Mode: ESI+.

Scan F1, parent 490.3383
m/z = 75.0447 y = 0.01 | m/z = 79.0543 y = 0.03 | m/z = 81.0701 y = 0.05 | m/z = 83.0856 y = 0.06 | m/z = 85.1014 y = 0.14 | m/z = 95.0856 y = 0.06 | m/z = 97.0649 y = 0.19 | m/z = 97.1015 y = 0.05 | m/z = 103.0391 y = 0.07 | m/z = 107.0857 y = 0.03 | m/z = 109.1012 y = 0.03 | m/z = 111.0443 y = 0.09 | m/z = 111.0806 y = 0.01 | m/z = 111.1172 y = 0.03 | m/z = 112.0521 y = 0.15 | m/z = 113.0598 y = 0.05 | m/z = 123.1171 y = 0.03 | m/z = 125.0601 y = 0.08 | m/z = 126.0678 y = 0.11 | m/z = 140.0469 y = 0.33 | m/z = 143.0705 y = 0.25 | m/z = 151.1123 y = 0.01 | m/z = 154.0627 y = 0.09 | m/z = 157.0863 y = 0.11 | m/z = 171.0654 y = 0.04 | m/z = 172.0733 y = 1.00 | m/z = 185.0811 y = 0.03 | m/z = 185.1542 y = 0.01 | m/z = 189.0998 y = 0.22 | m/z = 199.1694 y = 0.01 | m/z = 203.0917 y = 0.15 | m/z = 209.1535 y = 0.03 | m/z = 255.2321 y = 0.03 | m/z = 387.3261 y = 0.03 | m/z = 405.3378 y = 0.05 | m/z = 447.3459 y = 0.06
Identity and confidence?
Small ions: 157.0863 C8H13O3+, 143.0705 C7H11O3+, 125.0601 C7H9O2+, 113.0598 C6H9O2+, 111.0443 C6H7O2+, 103.0391 C4H7O3+, 97.1015 C7H13+, 97.0649 C6H9O+, 95.0856 C7H11+, 85.1014 C6H13+, 83.0856 C6H11+, 81.0701 C6H9+. No confident formula. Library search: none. Eluted at 685 s.

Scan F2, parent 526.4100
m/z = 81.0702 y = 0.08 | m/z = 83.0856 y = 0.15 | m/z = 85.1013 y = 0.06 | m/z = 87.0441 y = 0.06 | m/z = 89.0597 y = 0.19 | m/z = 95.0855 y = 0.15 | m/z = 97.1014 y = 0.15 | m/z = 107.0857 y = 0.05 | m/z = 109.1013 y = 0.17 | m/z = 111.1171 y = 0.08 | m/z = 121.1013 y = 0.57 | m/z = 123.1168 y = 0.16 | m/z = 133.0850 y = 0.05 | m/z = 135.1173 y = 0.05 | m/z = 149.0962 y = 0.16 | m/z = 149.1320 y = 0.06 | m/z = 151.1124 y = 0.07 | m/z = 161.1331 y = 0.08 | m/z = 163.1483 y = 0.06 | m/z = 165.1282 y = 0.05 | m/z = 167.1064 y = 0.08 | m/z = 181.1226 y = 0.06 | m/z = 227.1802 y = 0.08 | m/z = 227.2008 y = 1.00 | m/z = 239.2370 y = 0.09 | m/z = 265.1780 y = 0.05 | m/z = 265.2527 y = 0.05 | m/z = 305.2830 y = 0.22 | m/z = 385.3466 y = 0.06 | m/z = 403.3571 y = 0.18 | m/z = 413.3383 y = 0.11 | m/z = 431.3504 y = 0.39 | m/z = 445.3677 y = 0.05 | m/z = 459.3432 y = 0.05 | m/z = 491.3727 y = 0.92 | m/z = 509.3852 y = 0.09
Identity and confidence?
Neutral losses: H2O + NH3 to 491.3727. Small ions: 163.1483 C12H19+, 161.1331 C12H17+, 151.1124 C10H15O+, 149.0962 C10H13O+, 135.1173 C10H15+, 123.1168 C9H15+, 121.1013 C9H13+, 111.1171 C8H15+, 109.1013 C8H13+, 97.1014 C7H13+, 95.0855 C7H11+, 89.0597 C4H9O2+, 87.0441 C4H7O2+, 85.1013 C6H13+, 83.0856 C6H11+, 81.0702 C6H9+. Formula candidates: C30H56NO6+ (84% of fragment height). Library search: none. Eluted at 685 s.

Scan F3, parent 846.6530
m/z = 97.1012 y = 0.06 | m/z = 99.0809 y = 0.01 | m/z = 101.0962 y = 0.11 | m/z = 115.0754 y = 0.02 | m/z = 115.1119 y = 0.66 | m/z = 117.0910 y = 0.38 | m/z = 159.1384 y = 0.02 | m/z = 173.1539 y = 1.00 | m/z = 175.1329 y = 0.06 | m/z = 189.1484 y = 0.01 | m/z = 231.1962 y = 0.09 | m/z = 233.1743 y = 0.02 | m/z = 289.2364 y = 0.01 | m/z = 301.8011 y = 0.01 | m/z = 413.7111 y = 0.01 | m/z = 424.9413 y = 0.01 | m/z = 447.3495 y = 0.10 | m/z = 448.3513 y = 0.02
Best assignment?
Ion C43H92NO14+, likely [M+NH4]+ of C43H88O14; structure open. Likely class: Organooxygen compounds. Estimated probability 0.84. Eluted at 686 s.
Possible structures for C43H88O14 [M+NH4]+ (probability): CCCCOCC(C)OCC(C)OCC(C)OCC(C)OCC(C)OCC(C)OCC(C)OCC(C)OCC(C)OCC(C)OCC(C)OCC(C)OCC(C)O (in silico): 17%; CCCCOC(C)COC(C)COC(C)COC(C)COC(C)COC(C)COC(C)COC(C)COC(C)COC(C)COC(C)COC(C)COC(C)CO: 9%; not listed: 74%
Peak assignments: 97.1012: C7H13+; 101.0962: C6H13O+; 115.1119: C7H15O+; 117.0910: C6H13O2+; 173.1539: C10H21O2+; 175.1329: C9H19O3+; 231.1962: C13H27O3+; 447.3495: C31H45NO+•

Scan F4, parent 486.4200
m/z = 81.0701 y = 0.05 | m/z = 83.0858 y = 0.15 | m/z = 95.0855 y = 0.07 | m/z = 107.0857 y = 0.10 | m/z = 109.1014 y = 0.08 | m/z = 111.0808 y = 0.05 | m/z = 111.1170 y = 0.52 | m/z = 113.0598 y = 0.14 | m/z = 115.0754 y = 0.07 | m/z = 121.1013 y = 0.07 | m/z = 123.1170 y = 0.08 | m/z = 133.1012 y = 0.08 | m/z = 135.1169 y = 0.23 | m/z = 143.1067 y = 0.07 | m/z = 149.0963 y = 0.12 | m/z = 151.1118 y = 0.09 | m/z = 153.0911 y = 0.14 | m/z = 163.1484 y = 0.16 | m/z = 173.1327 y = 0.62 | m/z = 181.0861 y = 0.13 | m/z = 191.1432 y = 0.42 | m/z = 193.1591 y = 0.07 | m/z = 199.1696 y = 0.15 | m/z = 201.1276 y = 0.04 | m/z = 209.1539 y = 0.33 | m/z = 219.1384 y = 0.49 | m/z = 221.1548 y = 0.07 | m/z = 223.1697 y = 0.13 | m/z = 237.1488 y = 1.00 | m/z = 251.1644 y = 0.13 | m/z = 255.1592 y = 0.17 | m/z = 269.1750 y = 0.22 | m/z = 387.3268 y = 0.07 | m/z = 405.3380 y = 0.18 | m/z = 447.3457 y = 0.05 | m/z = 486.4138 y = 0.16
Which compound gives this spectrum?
Small ions: 173.1327 C13H17+, 163.1484 C12H19+, 151.1118 C10H15O+, 149.0963 C10H13O+, 143.1067 C8H15O2+, 135.1169 C10H15+, 133.1012 C10H13+, 123.1170 C9H15+, 121.1013 C9H13+, 115.0754 C6H11O2+, 113.0598 C6H9O2+, 111.1170 C8H15+, 109.1014 C8H13+, 107.0857 C8H11+, 95.0855 C7H11+, 83.0858 C6H11+, 81.0701 C6H9+. No confident formula. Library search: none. Eluted at 688 s.

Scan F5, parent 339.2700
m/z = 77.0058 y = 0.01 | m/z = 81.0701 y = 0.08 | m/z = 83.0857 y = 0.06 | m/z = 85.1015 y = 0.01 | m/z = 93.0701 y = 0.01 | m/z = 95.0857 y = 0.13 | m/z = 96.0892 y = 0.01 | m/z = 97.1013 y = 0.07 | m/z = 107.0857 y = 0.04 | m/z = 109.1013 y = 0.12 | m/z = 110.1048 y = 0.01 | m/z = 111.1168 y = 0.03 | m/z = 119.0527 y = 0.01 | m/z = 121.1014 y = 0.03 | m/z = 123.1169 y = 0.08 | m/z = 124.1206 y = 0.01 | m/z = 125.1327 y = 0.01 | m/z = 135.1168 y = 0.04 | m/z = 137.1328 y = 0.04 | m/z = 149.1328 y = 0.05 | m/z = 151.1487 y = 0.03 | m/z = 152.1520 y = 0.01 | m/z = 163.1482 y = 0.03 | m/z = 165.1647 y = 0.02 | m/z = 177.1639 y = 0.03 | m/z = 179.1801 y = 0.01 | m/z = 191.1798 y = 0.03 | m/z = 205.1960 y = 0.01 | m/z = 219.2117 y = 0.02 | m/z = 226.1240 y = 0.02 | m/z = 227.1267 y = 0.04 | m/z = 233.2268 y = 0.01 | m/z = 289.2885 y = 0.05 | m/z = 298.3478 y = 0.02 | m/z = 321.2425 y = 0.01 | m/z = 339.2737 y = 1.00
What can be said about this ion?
Small ions: 163.1482 C12H19+, 151.1487 C11H19+, 149.1328 C11H17+, 137.1328 C10H17+, 135.1168 C10H15+, 125.1327 C9H17+, 123.1169 C9H15+, 121.1014 C9H13+, 111.1168 C8H15+, 109.1013 C8H13+, 107.0857 C8H11+, 97.1013 C7H13+, 95.0857 C7H11+, 93.0701 C7H9+, 85.1015 C6H13+, 83.0857 C6H11+, 81.0701 C6H9+. No confident formula. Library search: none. Eluted at 688 s.

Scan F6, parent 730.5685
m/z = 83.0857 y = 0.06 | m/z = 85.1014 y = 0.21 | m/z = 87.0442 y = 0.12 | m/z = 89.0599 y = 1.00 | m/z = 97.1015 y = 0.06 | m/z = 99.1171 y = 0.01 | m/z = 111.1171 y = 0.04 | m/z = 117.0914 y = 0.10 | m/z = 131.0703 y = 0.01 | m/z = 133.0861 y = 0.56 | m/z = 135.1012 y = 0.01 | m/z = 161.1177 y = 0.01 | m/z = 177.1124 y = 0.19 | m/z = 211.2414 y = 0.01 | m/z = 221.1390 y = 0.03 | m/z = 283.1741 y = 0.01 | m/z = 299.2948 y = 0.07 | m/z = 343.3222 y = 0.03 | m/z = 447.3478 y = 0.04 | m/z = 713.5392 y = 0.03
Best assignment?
[M+NH4]+ of C37H76O12; a weak lead is CCCCCCCCCCCCCCCOCCOCCOCCOCCOCCOCCOCCOCCOCCOCCOCCO or something close to it. Likely class: Organooxygen compounds. Estimated probability 0.52. Eluted at 690 s.
Possible structures for C37H76O12 [M+NH4]+ (probability): CCCCCCCCCCCCCCCOCCOCCOCCOCCOCCOCCOCCOCCOCCOCCOCCO: 41%; not listed: 59%
Peak assignments: 83.0857: C6H11+; 85.1014: C6H13+; 87.0442: C4H7O2+; 89.0599: C4H9O2+; 97.1015: C7H13+; 111.1171: C8H15+; 117.0914: C6H13O2+; 133.0861: C6H13O3+; 177.1124: C8H17O4+; 299.2948: C19H39O2+

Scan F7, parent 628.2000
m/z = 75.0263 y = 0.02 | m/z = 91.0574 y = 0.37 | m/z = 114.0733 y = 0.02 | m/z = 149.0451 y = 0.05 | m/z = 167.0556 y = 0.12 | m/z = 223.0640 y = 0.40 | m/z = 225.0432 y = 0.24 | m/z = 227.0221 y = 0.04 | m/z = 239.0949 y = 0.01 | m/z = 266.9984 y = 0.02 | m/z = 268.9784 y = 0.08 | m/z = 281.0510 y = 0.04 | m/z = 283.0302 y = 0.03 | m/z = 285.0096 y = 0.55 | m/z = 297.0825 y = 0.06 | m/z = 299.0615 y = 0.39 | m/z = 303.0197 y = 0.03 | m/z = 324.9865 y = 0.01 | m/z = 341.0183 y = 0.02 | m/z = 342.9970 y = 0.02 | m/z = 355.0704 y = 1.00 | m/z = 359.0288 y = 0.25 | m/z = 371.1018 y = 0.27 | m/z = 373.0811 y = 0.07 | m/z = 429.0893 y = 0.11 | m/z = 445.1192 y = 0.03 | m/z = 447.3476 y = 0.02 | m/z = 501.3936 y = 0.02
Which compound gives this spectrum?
Reads as siloxane background ion. Estimated probability 0.95. Eluted at 691 s.

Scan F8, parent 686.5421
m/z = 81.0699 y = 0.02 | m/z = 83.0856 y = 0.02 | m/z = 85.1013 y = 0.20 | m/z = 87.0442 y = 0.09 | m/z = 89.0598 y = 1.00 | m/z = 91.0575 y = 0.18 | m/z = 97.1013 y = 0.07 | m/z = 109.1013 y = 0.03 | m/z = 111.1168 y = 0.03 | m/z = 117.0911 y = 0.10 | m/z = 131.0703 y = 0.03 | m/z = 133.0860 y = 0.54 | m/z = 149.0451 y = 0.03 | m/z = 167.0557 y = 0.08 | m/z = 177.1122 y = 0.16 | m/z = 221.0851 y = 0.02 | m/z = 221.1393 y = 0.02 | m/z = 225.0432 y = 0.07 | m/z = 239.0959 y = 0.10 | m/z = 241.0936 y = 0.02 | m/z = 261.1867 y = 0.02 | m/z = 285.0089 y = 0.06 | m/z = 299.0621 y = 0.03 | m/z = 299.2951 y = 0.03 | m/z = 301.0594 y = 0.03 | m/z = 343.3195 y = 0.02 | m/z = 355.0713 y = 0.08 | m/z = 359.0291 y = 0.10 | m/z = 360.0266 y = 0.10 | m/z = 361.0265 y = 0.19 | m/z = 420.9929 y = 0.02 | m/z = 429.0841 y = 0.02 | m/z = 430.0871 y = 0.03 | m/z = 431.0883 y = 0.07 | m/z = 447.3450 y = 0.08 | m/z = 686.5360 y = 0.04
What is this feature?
[M+NH4]+ of C35H72O11; a weak lead is CCCCCCCCCCCCCCCOCCOCCOCCOCCOCCOCCOCCOCCOCCOCCO or something close to it. Likely class: Organooxygen compounds. Estimated probability 0.58. Eluted at 691 s.
Possible structures for C35H72O11 [M+NH4]+ (probability): CCCCCCCCCCCCCCCOCCOCCOCCOCCOCCOCCOCCOCCOCCOCCO: 58%; not listed: 42%
Peak assignments: 85.1013: C6H13+; 87.0442: C4H7O2+; 89.0598: C4H9O2+; 97.1013: C7H13+; 117.0911: C6H13O2+; 133.0860: C6H13O3+; 167.0557: C5H11O6+; 177.1122: C8H17O4+; 686.5360: C35H76NO11+ (precursor)

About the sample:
Source given for the study: environmental samples
Mass spectrometer: Q Exactive
Extract: solid-phase extraction (PPL)
Setting: coral reef, Moorea
Material: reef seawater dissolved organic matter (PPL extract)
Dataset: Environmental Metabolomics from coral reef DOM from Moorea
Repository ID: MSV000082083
